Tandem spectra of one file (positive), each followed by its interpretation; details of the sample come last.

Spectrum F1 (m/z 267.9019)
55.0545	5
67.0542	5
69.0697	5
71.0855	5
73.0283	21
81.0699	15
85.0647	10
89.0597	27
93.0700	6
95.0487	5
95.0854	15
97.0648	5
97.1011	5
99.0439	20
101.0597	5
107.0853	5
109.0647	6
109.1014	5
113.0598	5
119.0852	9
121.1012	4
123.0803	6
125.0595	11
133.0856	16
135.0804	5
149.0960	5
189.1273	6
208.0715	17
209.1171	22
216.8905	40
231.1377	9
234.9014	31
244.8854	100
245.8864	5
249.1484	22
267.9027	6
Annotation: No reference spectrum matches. No confident formula. It comes off at 0.8 min.

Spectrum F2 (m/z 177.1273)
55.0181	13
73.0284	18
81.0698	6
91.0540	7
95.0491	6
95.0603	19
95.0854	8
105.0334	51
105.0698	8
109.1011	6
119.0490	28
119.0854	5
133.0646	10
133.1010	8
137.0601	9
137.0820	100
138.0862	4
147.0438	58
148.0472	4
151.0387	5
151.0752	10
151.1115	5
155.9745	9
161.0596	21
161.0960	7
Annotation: The ion is C12H17O+. Another ion of the same compound would help confirm this. Some main peaks are unassigned, so the spectrum may be mixed. It comes off at 0.2 min.

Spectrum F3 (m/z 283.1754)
57.0702	7	C4H9+
81.0697	8	C6H9+
83.0854	7	C6H11+
89.0596	100	C4H9O2+
95.0854	9	C7H11+
99.0440	8	C5H7O2+
133.0857	43	C6H13O3+
177.1116	7	C8H17O4+
239.1490	14	C10H23O6+ (loss of C2H4O)
265.1425	7
Annotation: [M+H]+ of C12H26O7; probably Hexaethylene glycol, OCCOCCOCCOCCOCCOCCO or a near isomer. Estimated probability 0.82. It comes off at 1.3 min.
Ranked candidates for C12H26O7 [M+H]+: 42% Hexaethylene glycol, OCCOCCOCCOCCOCCOCCO; 58% none of these

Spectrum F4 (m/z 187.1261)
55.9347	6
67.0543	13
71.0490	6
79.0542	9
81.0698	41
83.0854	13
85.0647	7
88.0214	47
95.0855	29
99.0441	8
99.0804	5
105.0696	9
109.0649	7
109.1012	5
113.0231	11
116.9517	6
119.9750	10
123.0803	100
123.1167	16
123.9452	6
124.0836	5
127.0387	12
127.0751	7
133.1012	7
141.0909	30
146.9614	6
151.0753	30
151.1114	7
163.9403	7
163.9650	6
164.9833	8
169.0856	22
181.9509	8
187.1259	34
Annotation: Ion formula probably C9H19N2S+. It comes off at 1.9 min.

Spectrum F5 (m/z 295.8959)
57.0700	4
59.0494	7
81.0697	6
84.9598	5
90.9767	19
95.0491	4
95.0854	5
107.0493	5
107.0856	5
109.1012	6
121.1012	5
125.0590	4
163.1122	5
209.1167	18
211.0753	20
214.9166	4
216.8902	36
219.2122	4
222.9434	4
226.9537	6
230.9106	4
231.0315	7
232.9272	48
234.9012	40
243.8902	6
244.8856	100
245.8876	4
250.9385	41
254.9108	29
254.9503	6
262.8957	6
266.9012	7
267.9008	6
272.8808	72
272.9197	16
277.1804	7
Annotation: Reads as inorganic or metal-containing ion. Estimated probability 0.80. It comes off at 2.1 min.

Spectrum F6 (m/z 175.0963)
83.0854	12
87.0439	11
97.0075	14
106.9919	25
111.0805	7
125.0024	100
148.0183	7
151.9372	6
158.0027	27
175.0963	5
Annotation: Ion formula probably C8H15O4+. Some main peaks are unassigned, so the spectrum may be mixed. It comes off at 2.0 min.

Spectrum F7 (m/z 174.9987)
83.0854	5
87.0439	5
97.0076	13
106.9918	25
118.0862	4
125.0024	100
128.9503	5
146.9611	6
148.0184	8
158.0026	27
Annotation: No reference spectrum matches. No confident formula. It comes off at 1.5 min.

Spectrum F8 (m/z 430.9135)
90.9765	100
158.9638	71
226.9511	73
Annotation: Likely salt cluster ion: C6H6O12Na7+. Estimated probability 0.84. It comes off at 0.3 min.

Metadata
Instrument: Q Exactive
Study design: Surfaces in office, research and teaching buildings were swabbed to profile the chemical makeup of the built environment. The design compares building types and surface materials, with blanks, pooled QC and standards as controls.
Method: C18 positive ESI Q Exactive Plus
Run type: blank
Dataset: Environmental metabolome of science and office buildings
Keywords: built environment
MassIVE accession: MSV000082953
